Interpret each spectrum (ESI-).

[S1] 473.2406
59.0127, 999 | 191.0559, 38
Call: Candidate ion formulas, none certain: C24H33N4O6- (score 0.20, explains 91%). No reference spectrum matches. Energy setting: 27.5.

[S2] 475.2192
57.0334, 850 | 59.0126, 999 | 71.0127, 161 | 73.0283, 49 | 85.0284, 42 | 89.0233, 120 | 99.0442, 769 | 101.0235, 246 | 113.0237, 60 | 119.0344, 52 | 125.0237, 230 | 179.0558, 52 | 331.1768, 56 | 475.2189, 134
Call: Tentative composition C22H35O11-. The call may need more than this one scan. Energy setting: 27.5.

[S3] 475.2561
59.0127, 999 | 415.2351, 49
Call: Candidate ion formulas, none certain: C24H35N4O6- (score 0.14, explains 95%). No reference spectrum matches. Energy setting: 27.5.

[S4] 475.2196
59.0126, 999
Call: Candidate ion formulas, none certain: C23H31N4O7- (score 0.19, explains 100%). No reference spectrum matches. Energy setting: 27.5.

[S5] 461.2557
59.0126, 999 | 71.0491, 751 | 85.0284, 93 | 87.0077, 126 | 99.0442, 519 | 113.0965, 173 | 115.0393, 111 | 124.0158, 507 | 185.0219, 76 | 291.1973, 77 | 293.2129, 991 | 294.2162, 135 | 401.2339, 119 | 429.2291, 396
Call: Candidate ion formulas, none certain: C27H33N4O3- (score 0.40, explains 81%). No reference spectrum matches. Energy setting: 27.5.

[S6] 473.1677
59.0127, 156 | 162.0318, 583 = C9H6O3-• | 163.0351, 33 | 177.0554, 999 = C10H9O3- | 178.0588, 58 | 429.1777, 46 = C20H29O10- (CO2 lost)
Call: Likely formula C21H30O12 ([M-H]-, ion C21H29O12-). (p = 0.87). Energy setting: 27.5.

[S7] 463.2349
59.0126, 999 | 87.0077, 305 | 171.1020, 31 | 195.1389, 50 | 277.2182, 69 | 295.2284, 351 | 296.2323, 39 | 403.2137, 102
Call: Precursor loses C2H4O2 to 403.2137. No formula scored well. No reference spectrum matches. Energy setting: 27.5.

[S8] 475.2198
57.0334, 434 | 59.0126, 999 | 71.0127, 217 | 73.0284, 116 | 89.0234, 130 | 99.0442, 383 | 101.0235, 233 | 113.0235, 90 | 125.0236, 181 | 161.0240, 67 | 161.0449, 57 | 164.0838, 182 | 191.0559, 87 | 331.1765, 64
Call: Candidate ion formulas, none certain: C23H31N4O7- (score 0.16, explains 100%). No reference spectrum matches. Energy setting: 27.5.

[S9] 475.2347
59.0127, 522 | 71.0127, 118 | 73.0284, 113 | 85.0285, 106 | 97.0286, 147 | 101.0235, 380 | 113.0236, 199 | 189.1283, 275 = C13H17O- | 205.0872, 167 = C12H13O3- | 313.1818, 999 = C20H25O3- (C6H10O5 lost) | 314.1845, 123 | 331.1922, 375 = C20H27O4- (C6H8O4 lost) | 355.1921, 213 = C22H27O4- (C4H8O4 lost) | 373.2028, 111 = C22H29O5- (C4H6O3 lost)
Call: Likely formula C26H36O8 ([M-H]-, ion C26H35O8-). (p = 0.78). Energy setting: 27.5.

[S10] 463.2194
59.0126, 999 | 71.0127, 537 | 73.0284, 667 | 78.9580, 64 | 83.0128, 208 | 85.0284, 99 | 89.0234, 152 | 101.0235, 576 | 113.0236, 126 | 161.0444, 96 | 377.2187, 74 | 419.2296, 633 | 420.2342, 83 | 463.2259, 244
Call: Precursor loses CO2 to 419.2296. Candidate ion formulas, none certain: C22H31N4O7- (score 0.16, explains 93%). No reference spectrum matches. Energy setting: 27.5.

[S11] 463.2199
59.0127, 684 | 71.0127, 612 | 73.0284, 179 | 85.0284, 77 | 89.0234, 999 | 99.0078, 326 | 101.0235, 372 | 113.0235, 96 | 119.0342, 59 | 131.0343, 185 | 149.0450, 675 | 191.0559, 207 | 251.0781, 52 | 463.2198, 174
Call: Candidate ion formulas, none certain: C22H31N4O7- (score 0.32, explains 92%). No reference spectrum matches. Energy setting: 27.5.

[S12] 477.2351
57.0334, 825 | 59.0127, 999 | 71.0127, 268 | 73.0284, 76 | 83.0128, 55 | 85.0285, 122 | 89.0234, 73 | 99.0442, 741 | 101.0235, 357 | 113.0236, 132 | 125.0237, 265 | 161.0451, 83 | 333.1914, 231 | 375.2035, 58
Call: Candidate ion formulas, none certain: C23H33N4O7- (score 0.12, explains 96%). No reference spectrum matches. Energy setting: 27.5.

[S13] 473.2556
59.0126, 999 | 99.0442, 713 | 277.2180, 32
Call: Candidate ion formulas, none certain: C28H33N4O3- (score 0.13, explains 81%). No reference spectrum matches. Energy setting: 27.5.

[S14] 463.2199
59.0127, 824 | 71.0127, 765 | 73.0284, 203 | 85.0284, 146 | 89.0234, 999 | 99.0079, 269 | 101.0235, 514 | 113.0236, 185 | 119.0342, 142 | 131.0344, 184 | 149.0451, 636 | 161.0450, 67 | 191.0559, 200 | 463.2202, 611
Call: Candidate ion formulas, none certain: C22H31N4O7- (score 0.30, explains 93%). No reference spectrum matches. Energy setting: 27.5.

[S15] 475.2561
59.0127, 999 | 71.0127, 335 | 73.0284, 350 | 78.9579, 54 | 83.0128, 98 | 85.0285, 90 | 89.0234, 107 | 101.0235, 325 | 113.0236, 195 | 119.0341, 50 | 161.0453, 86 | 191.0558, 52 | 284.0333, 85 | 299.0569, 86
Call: Candidate ion formulas, none certain: C24H35N4O6- (score 0.13, explains 81%). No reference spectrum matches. Energy setting: 27.5.

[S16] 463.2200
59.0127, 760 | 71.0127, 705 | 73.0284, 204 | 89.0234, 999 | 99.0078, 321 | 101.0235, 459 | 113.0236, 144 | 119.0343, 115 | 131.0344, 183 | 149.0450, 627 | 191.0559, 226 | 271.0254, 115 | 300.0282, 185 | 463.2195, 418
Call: Candidate ion formulas, none certain: C22H31N4O7- (score 0.33, explains 84%). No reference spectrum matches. Energy setting: 27.5.

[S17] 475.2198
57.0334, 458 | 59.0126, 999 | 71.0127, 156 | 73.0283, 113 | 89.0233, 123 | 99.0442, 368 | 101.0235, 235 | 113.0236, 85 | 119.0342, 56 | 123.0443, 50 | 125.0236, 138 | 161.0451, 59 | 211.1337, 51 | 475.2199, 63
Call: Candidate ion formulas, none certain: C23H31N4O7- (score 0.15, explains 96%). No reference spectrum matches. Energy setting: 27.5.

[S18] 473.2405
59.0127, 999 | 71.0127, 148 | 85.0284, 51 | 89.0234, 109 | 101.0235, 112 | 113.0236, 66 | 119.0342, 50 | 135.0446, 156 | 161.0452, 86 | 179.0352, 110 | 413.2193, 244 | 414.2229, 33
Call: Precursor loses C2H4O2 to 413.2193. Candidate ion formulas, none certain: C24H33N4O6- (score 0.18, explains 95%). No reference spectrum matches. Energy setting: 27.5.

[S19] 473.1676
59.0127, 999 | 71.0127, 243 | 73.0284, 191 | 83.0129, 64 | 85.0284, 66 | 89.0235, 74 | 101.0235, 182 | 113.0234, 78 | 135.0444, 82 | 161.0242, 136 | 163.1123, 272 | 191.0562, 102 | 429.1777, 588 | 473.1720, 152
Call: Precursor loses CO2 to 429.1777. Candidate ion formulas, none certain: C22H25N4O8- (score 0.15, explains 92%). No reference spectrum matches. Energy setting: 27.5.

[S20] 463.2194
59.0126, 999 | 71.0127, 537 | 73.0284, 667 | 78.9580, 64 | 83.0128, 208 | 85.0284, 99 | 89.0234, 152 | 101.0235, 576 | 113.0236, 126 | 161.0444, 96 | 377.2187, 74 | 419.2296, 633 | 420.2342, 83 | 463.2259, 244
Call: Precursor loses CO2 to 419.2296. Candidate ion formulas, none certain: C22H31N4O7- (score 0.16, explains 93%). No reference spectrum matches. Energy setting: 27.5.

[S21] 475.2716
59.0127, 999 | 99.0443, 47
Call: Candidate ion formulas, none certain: C28H35N4O3- (score 0.13, explains 83%). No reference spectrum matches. Energy setting: 27.5.

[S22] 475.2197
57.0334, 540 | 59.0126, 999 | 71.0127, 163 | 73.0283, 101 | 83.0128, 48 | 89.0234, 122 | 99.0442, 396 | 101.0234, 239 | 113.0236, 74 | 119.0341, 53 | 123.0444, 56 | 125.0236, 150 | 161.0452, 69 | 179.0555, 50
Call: Candidate ion formulas, none certain: C23H31N4O7- (score 0.16, explains 100%). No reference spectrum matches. Energy setting: 27.5.

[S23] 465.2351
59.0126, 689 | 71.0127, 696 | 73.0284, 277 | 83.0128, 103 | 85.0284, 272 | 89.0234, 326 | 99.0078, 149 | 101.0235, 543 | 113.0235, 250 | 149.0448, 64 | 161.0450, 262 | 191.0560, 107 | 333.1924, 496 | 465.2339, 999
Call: Precursor loses C5H8O4 to 333.1924. Candidate ion formulas, none certain: C22H33N4O7- (score 0.15, explains 100%). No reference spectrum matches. Energy setting: 27.5.

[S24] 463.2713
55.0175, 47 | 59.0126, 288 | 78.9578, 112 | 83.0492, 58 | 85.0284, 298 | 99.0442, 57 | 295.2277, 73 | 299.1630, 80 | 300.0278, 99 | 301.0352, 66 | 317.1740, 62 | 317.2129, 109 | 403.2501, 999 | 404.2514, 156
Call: Precursor loses C2H4O2 to 403.2501, C6H10O4 to 317.2129. No formula scored well. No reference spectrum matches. Energy setting: 27.5.

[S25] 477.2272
59.0126, 941 | 78.9579, 223 | 83.0126, 122 | 99.0442, 268 | 110.9844, 195 | 125.0964, 109 | 165.1279, 214 = C11H17O- | 185.0216, 195 = C4H10O6P- | 209.1181, 935 = C12H17O3- | 247.2072, 144 = C17H27O- | 291.1972, 968 = C18H27O3- (C4H11O6P lost) | 309.2078, 999 = C18H29O4- (C4H9O5P lost) | 310.2123, 106 | 477.2263, 805 = C22H38O9P- precursor
Call: Tentative composition C22H38O9P-. (p = 0.51). Energy setting: 27.5.

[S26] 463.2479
59.0126, 66 | 78.9579, 61 | 110.9843, 51 | 185.0217, 60 = C4H10O6P- | 195.1387, 155 = C12H19O2- | 277.2178, 138 = C18H29O2- (C4H11O6P lost) | 295.2284, 999 = C18H31O3- (C4H9O5P lost) | 296.2318, 112 | 463.2476, 249 = C22H40O8P- precursor
Call: Likely formula C22H41O8P ([M-H]-, ion C22H40O8P-). Class: Glycerophospholipids. (p = 0.84). Energy setting: 27.5.
Chance of each structure for C22H41O8P [M-H]-: 17% CCCCCC1OC1CC=CCCCCCCCC(=O)OCC(O)COP(=O)(O)OC (in silico); 3% CCCCCC(O)C=CC=CCCCCCCCC(=O)OC(CO)COP(=O)(O)OC (in silico); 80% not listed

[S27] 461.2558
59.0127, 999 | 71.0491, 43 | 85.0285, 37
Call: Candidate ion formulas, none certain: C27H33N4O3- (score 0.31, explains 80%). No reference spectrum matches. Energy setting: 27.5.

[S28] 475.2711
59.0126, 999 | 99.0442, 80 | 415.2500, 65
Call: Candidate ion formulas, none certain: C28H35N4O3- (score 0.09, explains 82%). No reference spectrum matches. Energy setting: 27.5.

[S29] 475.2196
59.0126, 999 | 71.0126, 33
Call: Candidate ion formulas, none certain: C23H31N4O7- (score 0.18, explains 90%). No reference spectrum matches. Energy setting: 27.5.

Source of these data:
Source given for the study: Solidago canadensis
Instrument: Q Exactive
Project: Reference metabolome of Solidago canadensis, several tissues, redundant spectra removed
